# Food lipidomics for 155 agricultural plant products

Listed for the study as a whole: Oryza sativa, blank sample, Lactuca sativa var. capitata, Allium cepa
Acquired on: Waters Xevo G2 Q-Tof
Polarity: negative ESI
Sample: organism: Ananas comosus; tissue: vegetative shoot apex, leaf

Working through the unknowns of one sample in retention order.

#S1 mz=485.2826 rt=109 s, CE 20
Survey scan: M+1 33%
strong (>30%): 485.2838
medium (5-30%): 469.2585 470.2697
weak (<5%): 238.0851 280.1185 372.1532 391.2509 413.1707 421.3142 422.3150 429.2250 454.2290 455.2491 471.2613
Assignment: Ion formula probably C29H42O4P-. A better scan would help confirm this.

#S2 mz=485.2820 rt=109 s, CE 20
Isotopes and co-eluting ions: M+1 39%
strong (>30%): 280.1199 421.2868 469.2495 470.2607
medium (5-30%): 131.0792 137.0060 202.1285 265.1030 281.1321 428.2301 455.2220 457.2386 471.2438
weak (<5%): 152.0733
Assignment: Candidate ion formulas, none certain: C31H37N2O3-, score 0.43.

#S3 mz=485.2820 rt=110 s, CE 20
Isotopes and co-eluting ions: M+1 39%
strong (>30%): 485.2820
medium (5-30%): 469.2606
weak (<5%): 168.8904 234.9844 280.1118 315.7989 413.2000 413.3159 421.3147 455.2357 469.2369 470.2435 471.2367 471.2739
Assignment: Ion formula probably C29H42O4P-. A better scan would help confirm this.

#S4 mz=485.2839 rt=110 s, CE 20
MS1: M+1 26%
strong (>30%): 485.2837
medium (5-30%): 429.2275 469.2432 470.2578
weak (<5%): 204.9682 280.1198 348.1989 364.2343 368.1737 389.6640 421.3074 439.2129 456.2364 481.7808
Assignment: Ion formula probably C29H42O4P-. A better scan would help confirm this.

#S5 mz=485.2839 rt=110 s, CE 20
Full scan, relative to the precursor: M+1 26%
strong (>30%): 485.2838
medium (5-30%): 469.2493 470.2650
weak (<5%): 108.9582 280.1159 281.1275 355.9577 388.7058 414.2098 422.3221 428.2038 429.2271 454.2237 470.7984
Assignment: Ion formula probably C29H42O4P-. A better scan would help confirm this.

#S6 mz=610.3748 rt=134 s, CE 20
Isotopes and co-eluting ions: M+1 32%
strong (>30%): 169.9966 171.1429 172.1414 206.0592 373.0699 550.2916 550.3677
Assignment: Tentatively the lipid PC 19:0 (C27H54NO8P, [M+CH3COO]-).
Annotated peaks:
206.0592 = C7H13NO4P-

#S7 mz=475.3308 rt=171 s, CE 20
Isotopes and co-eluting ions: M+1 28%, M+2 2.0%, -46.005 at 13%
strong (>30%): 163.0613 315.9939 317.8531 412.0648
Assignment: Ion formula probably C25H47O8-. Much of the strong signal is not assigned to this ion.

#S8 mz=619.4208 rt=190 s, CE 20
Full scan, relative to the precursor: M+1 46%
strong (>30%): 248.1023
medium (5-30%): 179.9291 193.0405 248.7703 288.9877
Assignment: Ion formula probably C36H59O8-. A better scan would help confirm this. Much of the strong signal is not assigned to this ion.

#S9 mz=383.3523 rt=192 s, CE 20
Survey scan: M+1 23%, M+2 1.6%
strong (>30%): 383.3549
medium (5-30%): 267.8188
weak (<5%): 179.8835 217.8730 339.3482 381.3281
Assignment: Ion formula probably C24H47O3-. A better scan would help confirm this.

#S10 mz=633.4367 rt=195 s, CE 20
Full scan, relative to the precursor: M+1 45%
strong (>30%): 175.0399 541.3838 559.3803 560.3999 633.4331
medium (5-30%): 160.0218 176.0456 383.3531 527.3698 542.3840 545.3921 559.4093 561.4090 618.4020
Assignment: Ion formula probably C37H61O8-. A better scan would help confirm this.

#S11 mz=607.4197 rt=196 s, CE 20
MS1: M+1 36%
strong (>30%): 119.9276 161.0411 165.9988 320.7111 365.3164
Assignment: Ion formula probably C35H59O8-. A better scan would help confirm this. Much of the strong signal is not assigned to this ion.

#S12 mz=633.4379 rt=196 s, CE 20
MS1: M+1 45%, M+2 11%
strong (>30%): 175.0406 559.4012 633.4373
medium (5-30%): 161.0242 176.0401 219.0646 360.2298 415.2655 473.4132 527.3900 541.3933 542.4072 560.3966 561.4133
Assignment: Ion formula probably C37H61O8-. A better scan would help confirm this.
Annotated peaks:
161.0242 = C9H5O3-
175.0406 = C10H7O3-
219.0646 = C12H11O4-
473.4132 = C35H53-
541.3933 = C34H53O5- (C3H8O3 lost)
559.4012 = C34H55O6- (C3H6O2 lost)
561.4133 = C34H57O6- (C3H4O2 lost)
633.4373 = precursor

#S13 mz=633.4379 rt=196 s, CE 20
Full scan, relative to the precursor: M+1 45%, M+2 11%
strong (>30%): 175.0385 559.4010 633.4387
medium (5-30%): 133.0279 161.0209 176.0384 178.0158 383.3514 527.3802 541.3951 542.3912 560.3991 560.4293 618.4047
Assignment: Ion formula probably C37H61O8-. A better scan would help confirm this.

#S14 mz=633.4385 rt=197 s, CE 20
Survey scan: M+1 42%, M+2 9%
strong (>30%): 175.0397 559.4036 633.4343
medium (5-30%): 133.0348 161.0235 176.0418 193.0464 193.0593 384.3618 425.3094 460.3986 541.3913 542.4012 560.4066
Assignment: Ion formula probably C37H61O8-.
Annotated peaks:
161.0235 = C9H5O3-
175.0397 = C10H7O3-
541.3913 = C34H53O5- (C3H8O3 lost)
559.4036 = C34H55O6- (C3H6O2 lost)
633.4343 = precursor

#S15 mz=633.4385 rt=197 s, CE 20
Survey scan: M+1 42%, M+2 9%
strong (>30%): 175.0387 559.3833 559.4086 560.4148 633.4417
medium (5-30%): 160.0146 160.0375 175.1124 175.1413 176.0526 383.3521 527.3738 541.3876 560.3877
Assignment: C37H61O8-; most likely C37H62O8 as [M-H]-. No structure assigned.

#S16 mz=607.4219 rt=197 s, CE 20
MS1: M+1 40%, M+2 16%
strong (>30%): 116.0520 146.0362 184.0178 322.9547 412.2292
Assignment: Ion formula probably C35H59O8-. A better scan would help confirm this. Much of the strong signal is not assigned to this ion.

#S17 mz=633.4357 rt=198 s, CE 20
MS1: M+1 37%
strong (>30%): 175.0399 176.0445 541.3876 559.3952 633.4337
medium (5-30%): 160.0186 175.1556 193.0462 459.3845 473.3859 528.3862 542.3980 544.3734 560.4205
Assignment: Ion formula probably C37H61O8-. A better scan would help confirm this.
Annotated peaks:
175.0399 = C10H7O3-
459.3845 = C30H51O3-
473.3859 = C27H53O6-
541.3876 = C34H53O5- (C3H8O3 lost)
633.4337 = precursor

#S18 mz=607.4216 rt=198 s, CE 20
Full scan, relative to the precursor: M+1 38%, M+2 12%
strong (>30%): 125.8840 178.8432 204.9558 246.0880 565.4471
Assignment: Ion formula probably C35H59O8-. A better scan would help confirm this. Much of the strong signal is not assigned to this ion.

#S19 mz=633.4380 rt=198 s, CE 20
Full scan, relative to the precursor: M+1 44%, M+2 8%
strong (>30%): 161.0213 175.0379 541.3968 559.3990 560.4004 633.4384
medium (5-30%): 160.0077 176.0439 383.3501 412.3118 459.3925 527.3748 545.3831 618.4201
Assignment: Ion formula probably C37H61O8-. A better scan would help confirm this. Much of the strong signal is not assigned to this ion.

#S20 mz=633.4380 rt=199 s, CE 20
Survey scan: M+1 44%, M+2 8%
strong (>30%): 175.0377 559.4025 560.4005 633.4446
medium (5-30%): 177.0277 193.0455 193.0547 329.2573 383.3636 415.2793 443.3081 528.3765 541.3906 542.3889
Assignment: Ion formula probably C37H61O8-. A better scan would help confirm this.

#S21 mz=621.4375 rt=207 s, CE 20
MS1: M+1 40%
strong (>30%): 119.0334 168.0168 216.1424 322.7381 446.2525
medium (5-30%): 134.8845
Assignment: Composition C36H61O8-; not identified further. A better scan would help confirm this. Much of the strong signal is not assigned to this ion.

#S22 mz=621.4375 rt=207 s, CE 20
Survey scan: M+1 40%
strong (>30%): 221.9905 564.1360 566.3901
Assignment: Composition C36H61O8-; not identified further. A better scan would help confirm this. Much of the strong signal is not assigned to this ion.

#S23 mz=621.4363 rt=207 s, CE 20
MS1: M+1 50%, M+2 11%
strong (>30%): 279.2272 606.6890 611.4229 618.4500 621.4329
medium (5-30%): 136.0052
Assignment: Composition C36H61O8-; not identified further. A better scan would help confirm this. Much of the strong signal is not assigned to this ion.

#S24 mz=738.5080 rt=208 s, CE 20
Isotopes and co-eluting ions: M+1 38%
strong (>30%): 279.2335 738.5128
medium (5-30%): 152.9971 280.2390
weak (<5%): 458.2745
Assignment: C41H73NO8P-; most likely C41H74NO8P as [M-H]-. No structure assigned.
Annotated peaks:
152.9971 = C3H6O5P-
279.2335 = C18H31O2-
738.5128 = precursor

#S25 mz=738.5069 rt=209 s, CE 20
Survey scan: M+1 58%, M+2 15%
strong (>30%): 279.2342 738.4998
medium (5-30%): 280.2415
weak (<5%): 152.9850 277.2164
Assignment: C41H73NO8P-; most likely C41H74NO8P as [M-H]-. No structure assigned.
Annotated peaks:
279.2342 = C18H31O2-

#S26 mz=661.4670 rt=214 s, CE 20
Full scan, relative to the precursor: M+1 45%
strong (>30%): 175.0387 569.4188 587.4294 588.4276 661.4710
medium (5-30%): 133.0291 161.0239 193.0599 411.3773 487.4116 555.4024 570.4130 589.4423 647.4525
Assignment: Ion formula probably C39H65O8-.
Annotated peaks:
133.0291 = C8H5O2-
161.0239 = C9H5O3-
175.0387 = C10H7O3-
555.4024 = C35H55O5-
569.4188 = C36H57O5- (C3H8O3 lost)
587.4294 = C36H59O6- (C3H6O2 lost)
647.4525 = C38H63O8- (CH2 lost)
661.4710 = precursor

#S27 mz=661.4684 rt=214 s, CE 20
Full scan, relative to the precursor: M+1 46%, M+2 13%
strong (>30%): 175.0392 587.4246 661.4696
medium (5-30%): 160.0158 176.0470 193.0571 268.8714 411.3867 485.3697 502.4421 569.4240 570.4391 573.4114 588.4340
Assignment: [M-H]- of C39H66O8; a weak lead is COc1cc(C=CC(=O)OCCCCCCCCCCCCCCCCCCCCCCCCCC(=O)OCC(O)CO)ccc1O or something close to it. Likely class: Cinnamic acids and derivatives.
Candidates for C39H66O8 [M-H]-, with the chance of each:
63% COc1cc(C=CC(=O)OCCCCCCCCCCCCCCCCCCCCCCCCCC(=O)OCC(O)CO)ccc1O
37% other
Annotated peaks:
175.0392 = C10H7O3-
411.3867 = C26H51O3-
569.4240 = C36H57O5- (C3H8O3 lost)
573.4114 = C35H57O6- (C4H8O2 lost)
661.4696 = precursor

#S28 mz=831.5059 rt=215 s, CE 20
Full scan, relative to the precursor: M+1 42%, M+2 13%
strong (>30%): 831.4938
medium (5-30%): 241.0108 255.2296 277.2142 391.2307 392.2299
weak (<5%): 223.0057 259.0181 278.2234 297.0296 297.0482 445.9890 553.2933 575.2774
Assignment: Composition C43H76O13P-; not identified further.
Annotated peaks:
241.0108 = C6H10O8P-
553.2933 = C29H46O8P-

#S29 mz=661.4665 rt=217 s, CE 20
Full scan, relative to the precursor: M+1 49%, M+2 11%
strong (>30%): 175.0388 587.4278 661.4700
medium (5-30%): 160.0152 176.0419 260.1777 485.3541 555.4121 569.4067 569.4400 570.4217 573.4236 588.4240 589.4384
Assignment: Composition C39H65O8-; not identified further. A better scan would help confirm this.
Annotated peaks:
175.0388 = C10H7O3-
569.4067 = C32H57O8- (C7H8 lost)
569.4400 = C33H61O7- (C6H4O lost)
587.4278 = C36H59O6- (C3H6O2 lost)
661.4700 = precursor
